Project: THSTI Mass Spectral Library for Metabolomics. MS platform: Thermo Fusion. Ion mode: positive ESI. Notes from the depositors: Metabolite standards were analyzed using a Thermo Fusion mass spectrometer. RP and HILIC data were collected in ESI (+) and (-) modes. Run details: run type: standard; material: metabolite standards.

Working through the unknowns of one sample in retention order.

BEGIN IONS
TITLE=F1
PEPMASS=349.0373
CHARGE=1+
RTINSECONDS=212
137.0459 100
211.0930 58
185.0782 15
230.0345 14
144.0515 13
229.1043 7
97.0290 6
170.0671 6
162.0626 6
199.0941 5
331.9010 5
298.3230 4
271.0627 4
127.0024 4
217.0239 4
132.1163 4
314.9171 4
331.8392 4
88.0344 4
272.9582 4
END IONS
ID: No formula scored well. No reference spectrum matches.

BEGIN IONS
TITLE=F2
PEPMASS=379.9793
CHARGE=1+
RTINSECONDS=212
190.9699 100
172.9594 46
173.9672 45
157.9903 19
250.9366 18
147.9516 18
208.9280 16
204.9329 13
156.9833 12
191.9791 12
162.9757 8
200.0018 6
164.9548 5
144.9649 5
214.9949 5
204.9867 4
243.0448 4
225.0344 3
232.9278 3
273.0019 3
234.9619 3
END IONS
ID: Likely inorganic or metal-containing ion.

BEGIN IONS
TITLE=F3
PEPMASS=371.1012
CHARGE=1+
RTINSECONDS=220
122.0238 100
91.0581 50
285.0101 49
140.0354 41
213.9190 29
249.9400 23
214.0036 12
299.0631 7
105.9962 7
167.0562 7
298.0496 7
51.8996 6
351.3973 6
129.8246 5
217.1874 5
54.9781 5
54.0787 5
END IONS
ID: Likely siloxane background ion. A better scan would help confirm this.

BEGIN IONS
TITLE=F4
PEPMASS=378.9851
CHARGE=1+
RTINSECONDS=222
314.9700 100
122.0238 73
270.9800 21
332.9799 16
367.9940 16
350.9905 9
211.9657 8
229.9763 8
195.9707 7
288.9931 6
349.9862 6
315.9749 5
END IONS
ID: Likely inorganic or metal-containing ion.

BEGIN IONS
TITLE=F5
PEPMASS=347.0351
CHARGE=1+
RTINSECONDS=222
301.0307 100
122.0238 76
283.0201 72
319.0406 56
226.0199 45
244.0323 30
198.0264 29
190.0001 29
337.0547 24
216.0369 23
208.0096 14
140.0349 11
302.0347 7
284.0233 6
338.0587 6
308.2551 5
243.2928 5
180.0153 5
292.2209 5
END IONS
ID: Losses from the precursor: CO to 319.0406, CH2O2 to 301.0307, CH2O2 + H2O to 283.0201. No formula scored well. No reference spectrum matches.

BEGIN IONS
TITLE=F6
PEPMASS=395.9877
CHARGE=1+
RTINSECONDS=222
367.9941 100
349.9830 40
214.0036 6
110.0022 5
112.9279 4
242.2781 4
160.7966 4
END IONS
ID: Losses from the precursor: CO to 367.9941, CH2O2 to 349.9830. Ranked ion formulas (unconfirmed): C15H11ClN3O4S2+ (score 0.28, explains 77%); C11H12NO11P2+ (score 0.09, explains 70%). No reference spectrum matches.

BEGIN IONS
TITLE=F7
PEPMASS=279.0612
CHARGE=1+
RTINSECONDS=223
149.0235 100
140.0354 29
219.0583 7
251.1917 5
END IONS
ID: Fragments: 149.0235 C8H5O3+, 140.0354 C6H6NO3+. Best ion formula, uncertain: C12H11N2O6+.

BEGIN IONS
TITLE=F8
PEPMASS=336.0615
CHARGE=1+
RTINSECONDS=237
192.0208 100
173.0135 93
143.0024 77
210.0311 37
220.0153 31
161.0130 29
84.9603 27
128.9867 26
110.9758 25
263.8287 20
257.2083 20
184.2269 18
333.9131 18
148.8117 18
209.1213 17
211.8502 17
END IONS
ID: Ranked ion formulas (unconfirmed): C10H20KNO7P+ (score 0.15, explains 54%). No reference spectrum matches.

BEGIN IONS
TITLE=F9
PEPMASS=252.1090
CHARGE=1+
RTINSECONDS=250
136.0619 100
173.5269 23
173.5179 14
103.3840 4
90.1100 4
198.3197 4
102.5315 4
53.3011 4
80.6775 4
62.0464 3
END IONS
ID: C10H14N5O3+; most likely C10H13N5O3 as [M+H]+. No structure assigned.
Candidates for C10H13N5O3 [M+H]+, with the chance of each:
  cordycepin, Nc1ncnc2c1ncn2C1OC(CO)CC1O (27%)
  5'-deoxyadenosine, CC1OC(n2cnc3c(N)ncnc32)C(O)C1O (6%)
  Deoxyadenosine, Nc1ncnc2c1ncn2C1CC(O)C(CO)O1 (4%)
  something else (63%)

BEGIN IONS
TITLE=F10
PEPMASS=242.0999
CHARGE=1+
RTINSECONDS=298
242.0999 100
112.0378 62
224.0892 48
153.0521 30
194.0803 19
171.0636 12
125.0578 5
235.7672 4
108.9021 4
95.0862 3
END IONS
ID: Losses from the precursor: H2O to 224.0892. Main product ions: 224.0892 C9H15NNaO4+, 194.0803 C8H13NNaO3+, 153.0521 C6H10NaO3+, 112.0378 C3H7NNaO2+. Likely pantothenic acid, CC(C)(CO)C(O)C(=O)NCCC(=O)O (C9H17NO5, [M+Na]+).
Candidates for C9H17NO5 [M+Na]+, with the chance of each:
  pantothenic acid, CC(C)(CO)C(O)C(=O)NCCC(=O)O (84%)
  something else (16%)

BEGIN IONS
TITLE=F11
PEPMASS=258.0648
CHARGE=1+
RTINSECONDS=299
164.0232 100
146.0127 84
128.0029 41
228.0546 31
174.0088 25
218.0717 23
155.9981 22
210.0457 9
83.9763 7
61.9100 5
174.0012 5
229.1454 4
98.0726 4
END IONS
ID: Likely calcium adduct ion: CaC9H16NO5+.

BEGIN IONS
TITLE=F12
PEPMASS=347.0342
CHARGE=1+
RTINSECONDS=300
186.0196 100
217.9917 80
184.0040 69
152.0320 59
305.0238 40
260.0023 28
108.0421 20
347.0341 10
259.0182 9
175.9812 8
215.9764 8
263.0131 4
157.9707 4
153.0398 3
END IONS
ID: Losses from the precursor: C2H2O to 305.0238, C5H7NO3 to 217.9917. Fragments: 305.0238 C8H14N2NaO5S2+, 217.9917 C5H9NNaO3S2+, 152.0320 C5H7NNaO3+. [M+Na]+ of C10H16N2O6S2; best candidate, uncertain: N,N'-Diacetyl-L-cystine, CC(=O)NC(CSSCC(NC(C)=O)C(=O)O)C(=O)O. Likely class: Carboxylic acids and derivatives.
Candidates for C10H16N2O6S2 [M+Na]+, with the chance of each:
  N,N'-Diacetyl-L-cystine, CC(=O)NC(CSSCC(NC(C)=O)C(=O)O)C(=O)O (70%)
  something else (30%)

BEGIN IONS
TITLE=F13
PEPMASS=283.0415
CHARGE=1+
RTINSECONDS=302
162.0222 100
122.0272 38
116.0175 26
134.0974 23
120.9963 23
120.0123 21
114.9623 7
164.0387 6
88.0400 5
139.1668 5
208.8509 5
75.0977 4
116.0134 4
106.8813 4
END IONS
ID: Main product ions: 162.0222 C5H8NO3S+, 122.0272 C3H8NO2S+. Likely n-monoacetylcystine, CC(=O)NC(CSSCC(N)C(=O)O)C(=O)O (C8H14N2O5S2, [M+H]+). Likely class: Carboxylic acids and derivatives.
Candidates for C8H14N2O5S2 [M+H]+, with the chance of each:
  n-monoacetylcystine, CC(=O)NC(CSSCC(N)C(=O)O)C(=O)O (71%)
  something else (29%)

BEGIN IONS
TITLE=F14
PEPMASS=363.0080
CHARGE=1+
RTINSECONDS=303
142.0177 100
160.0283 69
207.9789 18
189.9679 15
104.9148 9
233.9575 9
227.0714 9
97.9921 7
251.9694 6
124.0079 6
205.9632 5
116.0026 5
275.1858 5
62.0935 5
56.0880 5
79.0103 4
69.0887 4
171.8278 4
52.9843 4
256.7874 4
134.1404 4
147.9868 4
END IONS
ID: Likely N,N'-Diacetyl-L-cystine, CC(=O)NC(CSSCC(NC(C)=O)C(=O)O)C(=O)O (C10H16N2O6S2, [M+K]+). Likely class: Carboxylic acids and derivatives. Another ion of the same compound would help confirm this.

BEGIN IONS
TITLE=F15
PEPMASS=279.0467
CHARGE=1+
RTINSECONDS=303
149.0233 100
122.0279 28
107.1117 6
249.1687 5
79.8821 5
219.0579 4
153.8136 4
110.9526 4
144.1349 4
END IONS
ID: Ranked ion formulas (unconfirmed): C9H15N2O4S2+ (score 0.27, explains 50%). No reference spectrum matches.

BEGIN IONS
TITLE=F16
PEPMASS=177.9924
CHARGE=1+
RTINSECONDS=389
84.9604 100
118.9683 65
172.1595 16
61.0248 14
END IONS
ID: Likely inorganic or metal-containing ion.

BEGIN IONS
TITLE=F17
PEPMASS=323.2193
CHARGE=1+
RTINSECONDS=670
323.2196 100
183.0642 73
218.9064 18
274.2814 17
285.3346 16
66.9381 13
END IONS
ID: Best ion formula, uncertain: C17H32NaO4+. A better scan would help confirm this.

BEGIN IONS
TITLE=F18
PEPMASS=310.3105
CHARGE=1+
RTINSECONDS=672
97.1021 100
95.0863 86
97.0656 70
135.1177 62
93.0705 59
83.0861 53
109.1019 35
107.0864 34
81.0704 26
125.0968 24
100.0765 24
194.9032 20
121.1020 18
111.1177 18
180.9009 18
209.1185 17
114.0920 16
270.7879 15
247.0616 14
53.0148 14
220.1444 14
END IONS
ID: Main product ions: 135.1177 C10H15+, 97.1021 C7H13+, 97.0656 C6H9O+, 95.0863 C7H11+. Ion formula C20H40NO+; adduct and structure open. Likely class: Fatty Acyls.
